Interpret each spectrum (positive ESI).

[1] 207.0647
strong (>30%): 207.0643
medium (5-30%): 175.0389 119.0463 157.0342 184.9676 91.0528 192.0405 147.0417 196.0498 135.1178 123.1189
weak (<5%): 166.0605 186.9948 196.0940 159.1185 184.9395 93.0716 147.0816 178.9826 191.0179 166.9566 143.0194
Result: The ion is C11H11O4+. May be an in-source fragment. Elutes at 2.2 min.

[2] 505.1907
strong (>30%): 207.0650 [C11H11O4+]
medium (5-30%): 177.0542 [C10H9O3+] 175.0392 [C10H7O3+] 488.1909 503.2081 242.1134 208.0691 260.1274 326.1387 369.1140 351.1070 188.0686 489.1974 327.1378 281.0708 502.1977 178.0556 488.1459
weak (<5%): 147.0441 [C9H7O2+] 259.0942 [C15H15O4+] 179.0686 [C10H11O3+] 503.1660
Result: Tentatively COc1cc(C=CC(=O)OCC2OC(OCC(O)C(C)(O)CO)C(O)C(O)C2O)cc(OC)c1O or a related isomer (C22H32O13, [M+H]+). Likely class: Fatty Acyls. Confidence 0.50. Elutes at 2.2 min.
Candidates for C22H32O13 [M+H]+, with the chance of each: COc1cc(C=CC(=O)OCC2OC(OCC(O)C(C)(O)CO)C(O)C(O)C2O)cc(OC)c1O, p=25%; COc1cc(C=CC(=O)OCC2OC(OCC(C)(O)C(O)CO)C(O)C(O)C2O)cc(OC)c1O, p=9%; none of these, p=66%

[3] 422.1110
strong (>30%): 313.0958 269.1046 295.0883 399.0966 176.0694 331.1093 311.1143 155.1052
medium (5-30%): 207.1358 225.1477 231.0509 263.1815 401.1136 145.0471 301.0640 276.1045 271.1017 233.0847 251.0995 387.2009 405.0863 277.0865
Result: Losses from the precursor: NH3 to 405.0863. Candidate ion formulas, none certain: C19H21ClN3O6+, score 0.21. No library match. Elutes at 2.2 min.

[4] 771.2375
strong (>30%): 301.0699 [C16H13O6+] 771.2328 [precursor]
medium (5-30%): 625.1734 [C28H33O16+] 302.0746 463.1230 [C22H23O11+] 464.1259 626.1794
weak (<5%): 286.0419 627.1781 769.3163 328.1106 114.0543 768.2888 193.0503 288.0563 303.0820
Result: Tentatively COc1ccc(-c2cc(=O)c3c(O)cc(OC4OC(COC5OC(C)C(O)C(O)C5O)C(OC5OC(CO)C(O)C(O)C5O)C(O)C4O)cc3o2)cc1O or a related isomer (C34H42O20, [M+H]+). Likely class: Flavonoids. Confidence 0.50. Elutes at 2.2 min.

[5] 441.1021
strong (>30%): 193.0488 [C10H9O4+] 276.1219
medium (5-30%): 152.0714 439.1841 169.0953 110.0238 204.0634 194.0541 277.1268 438.1734 133.0256 258.1085 205.0677 273.1079
weak (<5%): 178.0213 170.0973 260.1189 163.0658 123.0815 [C8H11O+] 135.1143 153.0758 226.0870
Result: Likely formula C19H20O12 ([M+H]+, ion C19H21O12+). A better scan would help confirm this. Confidence 0.84. Elutes at 2.2 min.

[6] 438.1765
strong (>30%): 438.1763 [precursor] 276.1212 [C15H18NO4+] 193.0481 [C10H9O4+]
medium (5-30%): 258.1114 [C15H16NO3+] 204.0645 [C11H10NO3+] 189.1497 [C10H21O3+] 95.0831 146.0550 277.1229 99.0446 [C5H7O2+] 152.0656 145.0527 205.0721 [C8H13O6+] 257.0953 [C19H13O+] 116.8438 220.1777 419.1321 219.0558 169.0971 436.1546 436.0585 163.0703
Result: Likely formula C21H27NO9 ([M+H]+, ion C21H28NO9+). A better scan would help confirm this. Confidence 0.82. Elutes at 2.2 min.

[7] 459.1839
strong (>30%): 459.1842 [precursor] 457.2392 457.1665 177.0535
medium (5-30%): 231.0504 415.1940 [C17H31N6O2S2+] 147.0453 178.0582 127.0380 [C6H7O3+] 175.1536 [C7H19N4O+] 413.1768 [C17H29N6O2S2+] 229.0855 145.0473 195.0661 207.0633 338.0913 [C13H16N5O4S+] 157.1006 [C12H13+] 143.1133 196.1400 [C5H18N5O3+] 121.0640 [C8H9O+] 371.1693 [C15H27N6OS2+] 147.1171 [C11H15+]
Result: Tentative composition C18H31N6O4S2+. This ion alone may not settle the call. Confidence 0.67. Elutes at 2.2 min.

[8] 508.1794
strong (>30%): 508.1805 [precursor] 242.1183 [C15H16NO2+] 188.0713 [C11H10NO2+]
medium (5-30%): 260.1272 [C15H18NO3+] 243.1203 326.1361 177.0545 [C10H9O3+] 210.0902 [C14H12NO+] 212.0695 [C13H10NO2+] 261.1347 [C12H21O6+] 189.0730 211.0964 [C11H15O4+] 130.0635 [C9H8N+]
weak (<5%): 207.0637 [C11H11O4+] 379.1433 200.0705 [C12H10NO2+] 281.0780 [C17H13O4+] 229.0854 149.0951 251.0648 305.1128 343.0840
Result: Likely formula C24H29NO11 ([M+H]+, ion C24H30NO11+). Likely class: Quinolines and derivatives. Confidence 0.89. Elutes at 2.3 min.

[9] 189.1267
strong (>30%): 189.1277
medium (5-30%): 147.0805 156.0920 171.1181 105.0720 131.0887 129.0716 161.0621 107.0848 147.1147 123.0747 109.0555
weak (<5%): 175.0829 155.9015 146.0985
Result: Tentative composition C13H17O+. Elutes at 2.3 min.

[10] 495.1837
strong (>30%): 495.1825 [precursor] 289.0532
medium (5-30%): 311.1499 [C16H23O6+] 121.1012 [C9H13+] 207.0642 167.1062 [C10H15O2+] 229.1209 177.0523 [C8H10NaO3+]
weak (<5%): 477.2275 193.0530 290.0589 149.0943 [C8H14NaO+] 147.1153 152.1120 451.1922 [C21H32NaO9+] 175.0376 203.0556 [C8H11O6+] 127.0385 [C6H7O3+] 107.0862 [C8H11+] 209.1518 168.1019 245.0619 [C8H14NaO7+]
Result: Likely formula C22H32O11 ([M+Na]+, ion C22H32NaO11+). A better scan would help confirm this. Confidence 0.91. Elutes at 2.3 min.

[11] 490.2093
strong (>30%): 177.0545 [C10H9O3+] 490.2074 [precursor]
medium (5-30%): 189.1259 [C13H17O+] 207.0646 [C11H11O4+] 152.1048 487.2036 207.1329 145.0269 [C9H5O2+] 225.1445 178.0591 265.0790 472.2335 277.1221 [C19H17O2+] 214.1490 487.2483 127.0389 [C6H7O3+] 121.0479 211.1356 405.0912 175.0417 488.2278 101.0643
Result: Tentative composition C25H32NO9+. A better scan would help confirm this. Confidence 0.72. Elutes at 2.3 min.
Candidates for C25H31NO9 [M+H]+, with the chance of each: CNCCc1ccc(OC2OC(COC(=O)C=Cc3ccc(O)c(OC)c3)C(O)C(O)C2O)cc1 (in silico), p=14%; none of these, p=86%

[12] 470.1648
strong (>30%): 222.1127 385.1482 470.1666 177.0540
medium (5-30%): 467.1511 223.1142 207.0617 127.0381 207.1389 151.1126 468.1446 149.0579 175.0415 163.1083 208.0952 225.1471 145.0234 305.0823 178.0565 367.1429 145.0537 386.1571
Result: By mass alone: 151.1126 C10H15O+. No formula scored well. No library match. Elutes at 2.3 min.

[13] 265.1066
strong (>30%): 163.0753 [C10H11O2+] 205.0866 [C12H13O3+]
medium (5-30%): 247.0961 [C14H15O4+] 265.1045 [precursor] 223.0903 175.0769 252.0861 206.0956 177.0886 135.0461 189.0524 147.0440 [C9H7O2+] 163.0320 179.0807 164.0776 97.0247 127.0429 222.0496 149.1031 188.0811 205.0530 208.0389
Result: Likely formula C14H16O5 ([M+H]+, ion C14H17O5+). Confidence 0.72. Elutes at 2.4 min.

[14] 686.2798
strong (>30%): 686.2789 [precursor] 177.0553 [C10H9O3+]
medium (5-30%): 145.0234 152.1046 205.0476 [C11H9O4+] 321.0998 207.0669 193.0449 175.0384 [C10H7O3+] 121.0603 177.0880 683.2283 684.2530 178.0537 325.0865 [C22H13O3+] 259.1158 [C12H19O6+] 284.1135 [C13H18NO6+] 211.1733 337.0857 [C23H13O3+] 441.0964 534.1992 [C26H32NO11+] 179.0704 [C10H11O3+]
Result: Tentative composition C35H44NO13+. A better scan would help confirm this. Confidence 0.81. Elutes at 2.4 min.

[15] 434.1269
strong (>30%): 313.0667 169.0484 [C8H9O4+] 127.0378 [C6H7O3+] 145.0484 [C6H9O4+] 337.0684 283.0585 [C16H11O5+] 415.1035 85.0276 [C4H5O2+] 105.0180 [C3H5O4+] 231.0495 [C9H11O7+] 137.0247
medium (5-30%): 249.0544 284.0686 352.0587 159.0283 [C6H7O5+] 153.1267 [C10H17O+] 135.1143 177.0394 [C6H9O6+] 97.0257 287.0558 [C15H11O6+] 398.0938 365.1112
Result: The ion is C17H24NO12+. Confidence 1.00. Elutes at 2.5 min.

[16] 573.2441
strong (>30%): 573.2438 [precursor]
medium (5-30%): 207.0640 [C11H11O4+] 160.0743 [C10H10NO+] 366.1321 [C21H20NO5+]
weak (<5%): 175.0372 [C10H7O3+] 173.0587 [C11H9O2+] 324.1201 205.0819 [C7H13N2O5+] 205.1308 127.0372 571.2264 338.1428 [C13H24NO9+] 208.0681 571.2629 367.1321 [C13H23N2O10+] 167.0642 261.1070 [C10H17N2O6+] 137.0602 [C8H9O2+] 161.0807 [C7H13O4+] 325.1290 [C16H21O7+] 352.1074 571.1006
Result: Likely formula C29H36N2O10 ([M+H]+, ion C29H37N2O10+). Confidence 0.70. Elutes at 2.5 min.

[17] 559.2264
strong (>30%): 177.0533 [C10H9O3+] 559.2261 [precursor] 207.0642 [C11H11O4+]
medium (5-30%): 145.0272 [C9H5O2+] 557.2206 175.0355 [C5H7N2O5+] 310.1690 160.0723 178.0586 557.3016
weak (<5%): 191.1179 [C11H15N2O+] 117.0336 [C8H5O+] 146.0343 353.1670 369.0739 228.1077 269.1450 184.0989 287.0421 109.0251 284.0297 321.0937
Result: Tentative composition C28H35N2O10+. Confidence 0.54. Elutes at 2.5 min.

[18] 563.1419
strong (>30%): 177.0534 [C10H9O3+]
medium (5-30%): 313.0695 [C17H13O6+] 561.1829 561.3234 229.0903 [C7H17O8+] 145.0264 178.0513 433.1035 207.0583 175.0404 377.0597 449.1044 [C21H21O11+] 337.0962 369.1128 [C24H17O4+] 189.1619 [C14H21+] 293.1292 333.1348 [C18H21O6+] 560.1566 367.0803 [C20H15O7+] 249.0714 149.0967 [C10H13O+] 560.2559
Result: Likely formula C26H26O14 ([M+H]+, ion C26H27O14+). A better scan would help confirm this. Confidence 0.82. Elutes at 2.5 min.
Candidates for C26H26O14 [M+H]+, with the chance of each: COc1cc(C=CC(=O)C(O)(C(=O)O)C(O)(C(=O)O)C(=O)C=Cc2cc(OC)c(O)c(OC)c2)cc(OC)c1O, p=8%; COc1cc(C=CC(=O)OC(C(=O)O)C(OC(=O)C=Cc2cc(OC)c(O)c(OC)c2)C(=O)O)cc(OC)c1O (in silico), p=7%; none of these, p=85%

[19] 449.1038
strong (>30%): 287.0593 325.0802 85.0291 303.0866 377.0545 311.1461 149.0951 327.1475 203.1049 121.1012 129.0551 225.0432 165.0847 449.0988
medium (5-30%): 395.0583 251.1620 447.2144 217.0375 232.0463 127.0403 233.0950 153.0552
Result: By mass alone: 121.1012 C9H13+, 85.0291 C4H5O2+. No formula scored well. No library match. Elutes at 2.5 min.

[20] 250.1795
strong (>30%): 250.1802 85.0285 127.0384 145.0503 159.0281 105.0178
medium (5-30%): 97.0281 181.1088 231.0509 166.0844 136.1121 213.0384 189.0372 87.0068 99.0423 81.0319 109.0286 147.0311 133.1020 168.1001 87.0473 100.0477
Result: By mass alone: 136.1121 C9H14N+, 133.1020 C10H13+, 85.0285 C4H5O2+. No formula scored well. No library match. Elutes at 2.5 min.

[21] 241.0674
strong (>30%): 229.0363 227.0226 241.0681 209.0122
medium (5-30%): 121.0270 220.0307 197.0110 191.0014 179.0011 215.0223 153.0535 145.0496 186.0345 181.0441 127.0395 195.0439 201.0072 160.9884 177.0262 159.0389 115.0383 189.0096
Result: Tentative composition C9H14NaO6+. A better scan would help confirm this. Some main peaks are unassigned, so the spectrum may be mixed. Elutes at 2.5 min.

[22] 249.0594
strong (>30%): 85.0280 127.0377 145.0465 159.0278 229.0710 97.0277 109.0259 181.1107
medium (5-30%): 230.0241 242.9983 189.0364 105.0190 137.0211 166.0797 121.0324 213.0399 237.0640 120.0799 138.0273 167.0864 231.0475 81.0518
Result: Losses from the precursor: H2O to 231.0475. No formula scored well. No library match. Elutes at 2.6 min.

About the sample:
Organism or sample type: Citrus sinensis
Mass spectrometer: maXis 4G
Study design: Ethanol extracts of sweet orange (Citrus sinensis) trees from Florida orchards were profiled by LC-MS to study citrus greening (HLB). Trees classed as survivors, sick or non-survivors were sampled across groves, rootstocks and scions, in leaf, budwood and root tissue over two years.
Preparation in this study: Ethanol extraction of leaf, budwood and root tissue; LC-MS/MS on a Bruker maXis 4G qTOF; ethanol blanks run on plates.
Setting: orchard grove
Material: Leaf
Genotype: rootstock Swingle
Disease rating: 3.5
Extract: ethanol
Strain: Valencia scion
Project: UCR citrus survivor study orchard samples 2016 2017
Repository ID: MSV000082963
